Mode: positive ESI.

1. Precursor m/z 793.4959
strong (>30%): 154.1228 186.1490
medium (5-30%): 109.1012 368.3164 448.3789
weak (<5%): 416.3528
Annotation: Small ions: 154.1228 C9H16NO+, 109.1012 C8H13+. Retention 768 s.

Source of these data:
Source given for the study: environmental samples
Instrument: Q Exactive
Preparation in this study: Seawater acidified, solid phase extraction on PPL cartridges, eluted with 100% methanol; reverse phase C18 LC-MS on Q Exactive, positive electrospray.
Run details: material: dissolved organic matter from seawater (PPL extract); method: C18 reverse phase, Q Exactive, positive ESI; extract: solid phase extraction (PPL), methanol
Dataset: Lab ETNP 2017 and 2018
